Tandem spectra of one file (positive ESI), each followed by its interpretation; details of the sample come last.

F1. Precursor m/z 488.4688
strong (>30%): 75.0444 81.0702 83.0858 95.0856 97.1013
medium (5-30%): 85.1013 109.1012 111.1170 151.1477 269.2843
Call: Ranked ion formulas (unconfirmed): C29H62NO4+, score 0.78. If C29H62NO4+: peaks explained: 269.2843 C18H37O+, 151.1477 C11H19+, 111.1170 C8H15+, 109.1012 C8H13+, 97.1013 C7H13+, 95.0856 C7H11+, 85.1013 C6H13+, 83.0858 C6H11+, 81.0702 C6H9+, 75.0444 C3H7O2+. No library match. RT = 10.2 min

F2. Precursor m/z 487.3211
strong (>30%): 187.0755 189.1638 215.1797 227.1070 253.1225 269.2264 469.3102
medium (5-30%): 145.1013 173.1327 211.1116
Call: Losses from the precursor: H2O to 469.3102. Ranked ion formulas (unconfirmed): C33H43O3+, score 0.71; C25H47N2O5S+, score 0.28. If C33H43O3+: peaks explained: 469.3102 C33H41O2+, 269.2264 C20H29+, 253.1225 C17H17O2+, 227.1070 C15H15O2+, 215.1797 C16H23+, 211.1116 C15H15O+, 189.1638 C14H21+, 187.0755 C12H11O2+, 173.1327 C13H17+, 145.1013 C11H13+. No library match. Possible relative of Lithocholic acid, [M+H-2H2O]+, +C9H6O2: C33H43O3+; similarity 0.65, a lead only. RT = 10.0 min

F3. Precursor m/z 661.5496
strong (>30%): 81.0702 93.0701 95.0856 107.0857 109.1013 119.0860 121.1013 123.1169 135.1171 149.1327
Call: Fragments with one fitting formula: 149.1327 C11H17+, 135.1171 C10H15+, 123.1169 C9H15+, 121.1013 C9H13+, 119.0860 C9H11+, 109.1013 C8H13+, 107.0857 C8H11+, 95.0856 C7H11+, 93.0701 C7H9+, 81.0702 C6H9+. Ranked ion formulas (unconfirmed): C40H73N2O5+, score 0.09. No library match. RT = 10.9 min

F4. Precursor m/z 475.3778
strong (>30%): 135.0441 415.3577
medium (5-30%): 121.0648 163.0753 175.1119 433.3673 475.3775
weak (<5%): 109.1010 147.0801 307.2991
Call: Tentative composition C30H51O4+. Confidence 0.74. RT = 10.3 min.
Peak assignments: 475.3775 = precursor; 433.3673 = C28H49O3+ (C2H2O lost); 415.3577 = C28H47O2+ (C2H4O2 lost); 307.2991 = C21H39O+; 175.1119 = C12H15O+; 163.0753 = C10H11O2+; 147.0801 = C10H11O+; 135.0441 = C8H7O2+; 121.0648 = C8H9O+; 109.1010 = C8H13+

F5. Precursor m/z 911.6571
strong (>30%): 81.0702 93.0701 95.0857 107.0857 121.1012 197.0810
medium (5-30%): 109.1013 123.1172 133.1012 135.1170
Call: Fragments with one fitting formula: 135.1170 C10H15+, 133.1012 C10H13+, 123.1172 C9H15+, 121.1012 C9H13+, 109.1013 C8H13+, 107.0857 C8H11+, 95.0857 C7H11+, 93.0701 C7H9+, 81.0702 C6H9+. Formula: undetermined. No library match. RT = 10.9 min

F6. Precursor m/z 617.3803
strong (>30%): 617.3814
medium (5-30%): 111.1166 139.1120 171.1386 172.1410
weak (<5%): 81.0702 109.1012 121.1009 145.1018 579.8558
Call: Tentative composition C37H54NaO6+. This ion alone may not settle the call. Confidence 0.53. RT = 9.6 min.
Peak assignments: 617.3814 = precursor; 171.1386 = C10H19O2+; 145.1018 = C11H13+; 139.1120 = C9H15O+; 121.1009 = C9H13+; 111.1166 = C8H15+; 109.1012 = C8H13+; 81.0702 = C6H9+

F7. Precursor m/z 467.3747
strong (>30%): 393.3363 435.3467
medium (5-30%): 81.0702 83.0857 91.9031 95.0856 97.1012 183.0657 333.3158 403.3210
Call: Tentative composition C28H51O5+. Confidence 0.53. RT = 10.4 min.
Peak assignments: 435.3467 = C27H47O4+ (CH4O lost); 403.3210 = C26H43O3+ (C2H8O2 lost); 393.3363 = C25H45O3+ (C3H6O2 lost); 333.3158 = C23H41O+; 183.0657 = C9H11O4+; 97.1012 = C7H13+; 95.0856 = C7H11+; 83.0857 = C6H11+; 81.0702 = C6H9+

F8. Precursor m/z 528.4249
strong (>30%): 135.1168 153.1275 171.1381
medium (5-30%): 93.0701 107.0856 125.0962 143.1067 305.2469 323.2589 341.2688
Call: Ranked ion formulas (unconfirmed): C30H58NO6+, score 0.65. The first would be C30H54O6 as [M+NH4]+. If C30H58NO6+: fragments: 341.2688 C20H37O4+, 323.2589 C20H35O3+, 171.1381 C10H19O2+, 153.1275 C10H17O+, 143.1067 C8H15O2+, 135.1168 C10H15+, 125.0962 C8H13O+, 107.0856 C8H11+, 93.0701 C7H9+. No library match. RT = 9.7 min

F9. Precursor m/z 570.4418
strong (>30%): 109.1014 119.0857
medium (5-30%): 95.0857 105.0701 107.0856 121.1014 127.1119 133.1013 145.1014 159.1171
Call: Tentatively Zeaxanthin, CC(C=CC=C(C)C=CC1=C(C)CC(O)CC1(C)C)=CC=CC=C(C)C=CC=C(C)C=CC1=C(C)CC(O)CC1(C)C or a related isomer (C40H56O2, [M+H]+). What was isolated is the M+1 isotope of that ion. Confidence 0.55. RT = 11.1 min

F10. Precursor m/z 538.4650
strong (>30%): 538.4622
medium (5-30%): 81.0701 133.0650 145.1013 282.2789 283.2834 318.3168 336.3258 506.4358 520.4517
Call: Fragments with one fitting formula: 145.1013 C11H13+, 81.0701 C6H9+. Formula: undetermined. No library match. RT = 10.3 min

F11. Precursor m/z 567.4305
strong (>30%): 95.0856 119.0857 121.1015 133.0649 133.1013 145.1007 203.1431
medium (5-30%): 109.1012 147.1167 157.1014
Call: Fragments with one fitting formula: 157.1014 C12H13+, 147.1167 C11H15+, 145.1007 C11H13+, 133.1013 C10H13+, 121.1015 C9H13+, 119.0857 C9H11+, 109.1012 C8H13+, 95.0856 C7H11+. Ranked ion formulas (unconfirmed): C39H55N2O+, score 0.20. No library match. RT = 9.4 min

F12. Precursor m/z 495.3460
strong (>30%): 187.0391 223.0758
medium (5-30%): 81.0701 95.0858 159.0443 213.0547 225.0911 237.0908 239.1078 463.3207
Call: Losses from the precursor: CH4O to 463.3207. Ranked ion formulas (unconfirmed): C25H52O7P+, score 0.54; C32H47O4+, score 0.21. The first would be C25H51O7P as [M+H]+. If C25H52O7P+: main product ions: 463.3207 C24H48O6P+, 159.0443 C10H7O2+, 95.0858 C7H11+, 81.0701 C6H9+. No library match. RT = 10.0 min

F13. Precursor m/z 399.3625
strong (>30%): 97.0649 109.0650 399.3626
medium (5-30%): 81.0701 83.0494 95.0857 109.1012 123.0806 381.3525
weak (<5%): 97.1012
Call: Tentatively campest-4-en-3-one, CC(C)C(C)CCC(C)C1CCC2C3CCC4=CC(=O)CCC4(C)C3CCC12C (C28H46O, [M+H]+). Class: Steroids and steroid derivatives. Confidence 0.70. RT = 11.0 min.
Peak assignments: 399.3626 = precursor; 381.3525 = C28H45+ (H2O lost); 123.0806 = C8H11O+; 109.1012 = C8H13+; 109.0650 = C7H9O+; 97.1012 = C7H13+; 97.0649 = C6H9O+; 95.0857 = C7H11+; 83.0494 = C5H7O+; 81.0701 = C6H9+
Possible structures for C28H46O [M+H]+ (probability): campest-4-en-3-one, CC(C)C(C)CCC(C)C1CCC2C3CCC4=CC(=O)CCC4(C)C3CCC12C (70%); CCC(C)CCCC(C)C1CCC2C3CCC4=CC(=O)CCC4(C)C3CCC12C (3%); something else (27%)

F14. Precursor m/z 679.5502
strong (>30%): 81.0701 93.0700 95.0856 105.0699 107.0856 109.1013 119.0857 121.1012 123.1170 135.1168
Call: Ranked ion formulas (unconfirmed): C41H75O7+, score 0.83. The first would be C41H74O7 as [M+H]+. If C41H75O7+: fragments: 135.1168 C10H15+, 123.1170 C9H15+, 121.1012 C9H13+, 119.0857 C9H11+, 109.1013 C8H13+, 107.0856 C8H11+, 105.0699 C8H9+, 95.0856 C7H11+, 93.0700 C7H9+, 81.0701 C6H9+. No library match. RT = 10.9 min

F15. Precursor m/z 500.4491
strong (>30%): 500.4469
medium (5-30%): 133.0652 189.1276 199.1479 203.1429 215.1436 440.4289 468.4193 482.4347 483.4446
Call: Tentative composition C33H58NO2+. Confidence 0.70. RT = 10.3 min.
Peak assignments: 500.4469 = precursor; 483.4446 = C33H57NO+•; 482.4347 = C33H56NO+ (H2O lost); 468.4193 = C32H54NO+ (CH4O lost); 215.1436 = C15H19O+; 203.1429 = C14H19O+; 199.1479 = C15H19+; 189.1276 = C13H17O+; 133.0652 = C9H9O+

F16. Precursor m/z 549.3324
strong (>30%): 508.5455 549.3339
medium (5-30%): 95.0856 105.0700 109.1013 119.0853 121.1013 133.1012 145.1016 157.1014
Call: Fragments with one fitting formula: 157.1014 C12H13+, 145.1016 C11H13+, 133.1012 C10H13+, 121.1013 C9H13+, 119.0853 C9H11+, 109.1013 C8H13+, 105.0700 C8H9+, 95.0856 C7H11+. Formula: undetermined. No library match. RT = 10.0 min

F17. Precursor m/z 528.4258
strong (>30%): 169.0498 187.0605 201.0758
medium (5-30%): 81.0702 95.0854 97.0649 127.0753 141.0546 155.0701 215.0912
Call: Tentative composition C30H58NO6+. This scan alone may not settle the call. Confidence 0.73. RT = 10.4 min.
Peak assignments: 215.0912 = C10H15O5+; 201.0758 = C9H13O5+; 187.0605 = C8H11O5+; 169.0498 = C8H9O4+; 155.0701 = C8H11O3+; 141.0546 = C7H9O3+; 127.0753 = C7H11O2+; 97.0649 = C6H9O+; 95.0854 = C7H11+; 81.0702 = C6H9+

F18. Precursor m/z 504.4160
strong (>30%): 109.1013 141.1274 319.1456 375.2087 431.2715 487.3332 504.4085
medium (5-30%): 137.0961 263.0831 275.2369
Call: Fragments with one fitting formula: 141.1274 C9H17O+, 137.0961 C9H13O+, 109.1013 C8H13+. Formula: undetermined. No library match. RT = 9.4 min

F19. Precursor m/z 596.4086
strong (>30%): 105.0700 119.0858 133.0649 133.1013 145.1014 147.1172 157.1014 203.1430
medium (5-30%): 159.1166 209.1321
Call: Ranked ion formulas (unconfirmed): C33H59NO6P+, score 0.73. The first would be C33H58NO6P as [M+H]+. If C33H59NO6P+: peaks explained: 209.1321 C16H17+, 203.1430 C14H19O+, 159.1166 C12H15+, 157.1014 C12H13+, 147.1172 C11H15+, 145.1014 C11H13+, 133.1013 C10H13+, 133.0649 C9H9O+, 119.0858 C9H11+, 105.0700 C8H9+. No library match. RT = 9.4 min

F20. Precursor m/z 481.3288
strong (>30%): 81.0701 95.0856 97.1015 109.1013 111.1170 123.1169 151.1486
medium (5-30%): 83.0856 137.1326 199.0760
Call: Fragments with one fitting formula: 151.1486 C11H19+, 137.1326 C10H17+, 123.1169 C9H15+, 111.1170 C8H15+, 109.1013 C8H13+, 97.1015 C7H13+, 95.0856 C7H11+, 83.0856 C6H11+, 81.0701 C6H9+. Ranked ion formulas (unconfirmed): C26H45N2O6+, score 0.34; C24H50O7P+, score 0.25. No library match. RT = 9.7 min

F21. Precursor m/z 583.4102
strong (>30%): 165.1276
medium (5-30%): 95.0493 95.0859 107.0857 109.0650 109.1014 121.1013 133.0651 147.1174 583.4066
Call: Fragments with one fitting formula: 165.1276 C11H17O+, 147.1174 C11H15+, 121.1013 C9H13+, 109.1014 C8H13+, 109.0650 C7H9O+, 107.0857 C8H11+, 95.0859 C7H11+, 95.0493 C6H7O+. Ranked ion formulas (unconfirmed): C35H55N2O5+, score 0.22. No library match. RT = 10.4 min

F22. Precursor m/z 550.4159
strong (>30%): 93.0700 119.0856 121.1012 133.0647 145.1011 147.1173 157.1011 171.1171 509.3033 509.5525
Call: Fragments with one fitting formula: 171.1171 C13H15+, 157.1011 C12H13+, 147.1173 C11H15+, 145.1011 C11H13+, 121.1012 C9H13+, 119.0856 C9H11+, 93.0700 C7H9+. Formula: undetermined. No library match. RT = 9.4 min

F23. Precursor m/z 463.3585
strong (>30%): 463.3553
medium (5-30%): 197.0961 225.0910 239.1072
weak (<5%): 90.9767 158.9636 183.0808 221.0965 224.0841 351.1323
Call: Tentative composition C32H47O2+. Confidence 0.65. RT = 9.0 min.
Peak assignments: 463.3553 = precursor; 239.1072 = C16H15O2+; 225.0910 = C15H13O2+; 224.0841 = C15H12O2+•; 221.0965 = C16H13O+; 197.0961 = C14H13O+; 183.0808 = C13H11O+
Possible structures for C32H46O2 [M+H]+ (probability): 1-ethenyl-2,5-dioctoxy-4-(2-phenylethenyl)benzene, C=Cc1cc(OCCCCCCCC)c(C=Cc2ccccc2)cc1OCCCCCCCC (13%); 2,6-dimethyl-9,10-bis(2-methylheptoxy)anthracene, CCCCCC(C)COc1c2ccc(C)cc2c(OCC(C)CCCCC)c2ccc(C)cc12 (5%); 9,10-bis(2,3-dimethylhexoxy)-2,3-dimethylanthracene, CCCC(C)C(C)COc1c2ccccc2c(OCC(C)C(C)CCC)c2cc(C)c(C)cc12 (4%); 9,10-bis(2-ethylhexoxy)-2,7-dimethylanthracene, CCCCC(CC)COc1c2ccc(C)cc2c(OCC(CC)CCCC)c2cc(C)ccc12 (4%); 9,10-bis(2-ethylhexoxy)-2,3-dimethylanthracene, CCCCC(CC)COc1c2ccccc2c(OCC(CC)CCCC)c2cc(C)c(C)cc12 (3%); something else (71%)

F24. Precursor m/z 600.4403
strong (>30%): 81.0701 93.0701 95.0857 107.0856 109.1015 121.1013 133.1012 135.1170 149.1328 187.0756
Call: Fragments with one fitting formula: 149.1328 C11H17+, 135.1170 C10H15+, 133.1012 C10H13+, 121.1013 C9H13+, 109.1015 C8H13+, 107.0856 C8H11+, 95.0857 C7H11+, 93.0701 C7H9+, 81.0701 C6H9+. Ranked ion formulas (unconfirmed): C33H63NO6P+, score 0.40; C40H58NO3+, score 0.11. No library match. RT = 10.6 min

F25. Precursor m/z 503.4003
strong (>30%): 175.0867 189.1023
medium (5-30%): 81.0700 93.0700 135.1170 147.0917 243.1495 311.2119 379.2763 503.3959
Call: Tentative composition C34H51N2O+. Confidence 0.62. RT = 10.3 min.
Peak assignments: 503.3959 = precursor; 379.2763 = C25H35N2O+; 311.2119 = C20H27N2O+; 243.1495 = C15H19N2O+; 189.1023 = C11H13N2O+; 175.0867 = C10H11N2O+; 147.0917 = C9H11N2+; 135.1170 = C10H15+; 93.0700 = C7H9+; 81.0700 = C6H9+

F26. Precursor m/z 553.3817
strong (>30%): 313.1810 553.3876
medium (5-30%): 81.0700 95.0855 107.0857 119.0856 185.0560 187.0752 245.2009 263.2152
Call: Fragments with one fitting formula: 119.0856 C9H11+, 107.0857 C8H11+, 95.0855 C7H11+, 81.0700 C6H9+. Formula: undetermined. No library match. RT = 10.5 min

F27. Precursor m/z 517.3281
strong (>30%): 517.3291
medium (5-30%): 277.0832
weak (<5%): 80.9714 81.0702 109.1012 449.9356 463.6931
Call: Fragments with one fitting formula: 109.1012 C8H13+, 81.0702 C6H9+. Ranked ion formulas (unconfirmed): C29H45N2O6+, score 0.21. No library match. RT = 10.0 min

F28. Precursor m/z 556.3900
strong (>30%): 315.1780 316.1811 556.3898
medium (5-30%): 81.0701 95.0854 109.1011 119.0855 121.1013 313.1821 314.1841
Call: Fragments with one fitting formula: 121.1013 C9H13+, 119.0855 C9H11+, 109.1011 C8H13+, 95.0854 C7H11+, 81.0701 C6H9+. Formula: undetermined. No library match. RT = 10.4 min

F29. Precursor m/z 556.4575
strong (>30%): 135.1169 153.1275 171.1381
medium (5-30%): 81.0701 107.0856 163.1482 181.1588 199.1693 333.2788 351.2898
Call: Tentative composition C32H62NO6+. Confidence 0.57. RT = 10.4 min.
Peak assignments: 351.2898 = C22H39O3+; 199.1693 = C12H23O2+; 181.1588 = C12H21O+; 171.1381 = C10H19O2+; 163.1482 = C12H19+; 153.1275 = C10H17O+; 135.1169 = C10H15+; 107.0856 = C8H11+; 81.0701 = C6H9+

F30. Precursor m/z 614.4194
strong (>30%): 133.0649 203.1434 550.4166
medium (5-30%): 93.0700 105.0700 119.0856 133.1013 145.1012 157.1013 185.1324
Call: Fragments with one fitting formula: 157.1013 C12H13+, 145.1012 C11H13+, 133.1013 C10H13+, 119.0856 C9H11+, 105.0700 C8H9+, 93.0700 C7H9+. Ranked ion formulas (unconfirmed): C33H61NO7P+, score 0.49. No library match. RT = 9.4 min

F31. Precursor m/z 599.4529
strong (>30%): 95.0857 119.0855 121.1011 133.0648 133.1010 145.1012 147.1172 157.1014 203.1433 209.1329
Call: Ranked ion formulas (unconfirmed): C34H63O8+, score 0.87; C35H59N4O4+, score 0.09. The first would be C34H62O8 as [M+H]+. If C34H63O8+: peaks explained: 209.1329 C16H17+, 203.1433 C14H19O+, 157.1014 C12H13+, 147.1172 C11H15+, 145.1012 C11H13+, 133.1010 C10H13+, 133.0648 C9H9O+, 121.1011 C9H13+, 119.0855 C9H11+, 95.0857 C7H11+. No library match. RT = 9.4 min

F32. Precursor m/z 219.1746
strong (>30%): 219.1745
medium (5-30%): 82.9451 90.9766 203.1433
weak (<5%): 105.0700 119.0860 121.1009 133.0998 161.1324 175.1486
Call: Ion formula C15H23O+; adduct and structure open. RT = 9.8 min

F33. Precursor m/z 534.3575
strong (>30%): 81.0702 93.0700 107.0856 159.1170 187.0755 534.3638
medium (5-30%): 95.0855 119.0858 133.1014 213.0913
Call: Ranked ion formulas (unconfirmed): C34H48NO4+, score 0.70; C27H53NO7P+, score 0.13. If C34H48NO4+: fragment formulas: 213.0913 C14H13O2+, 187.0755 C12H11O2+, 159.1170 C12H15+, 133.1014 C10H13+, 119.0858 C9H11+, 107.0856 C8H11+, 95.0855 C7H11+, 93.0700 C7H9+, 81.0702 C6H9+. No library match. RT = 9.4 min

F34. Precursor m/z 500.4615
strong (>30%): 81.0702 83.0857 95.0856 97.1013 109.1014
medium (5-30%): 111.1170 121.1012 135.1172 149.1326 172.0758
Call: Fragments with one fitting formula: 149.1326 C11H17+, 135.1172 C10H15+, 121.1012 C9H13+, 111.1170 C8H15+, 109.1014 C8H13+, 97.1013 C7H13+, 95.0856 C7H11+, 83.0857 C6H11+, 81.0702 C6H9+. Formula: undetermined. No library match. RT = 10.0 min

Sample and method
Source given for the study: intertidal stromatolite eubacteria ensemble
Instrument: Q Exactive
Preparation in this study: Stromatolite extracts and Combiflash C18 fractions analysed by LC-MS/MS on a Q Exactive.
Study design: Stromatolite samples from an intertidal pool were profiled by LC-MS/MS for natural products. Four subsamples (flags) were extracted, and one bulk extract was separated into C18 flash chromatography fractions.
Sample: setting: intertidal pool
Study: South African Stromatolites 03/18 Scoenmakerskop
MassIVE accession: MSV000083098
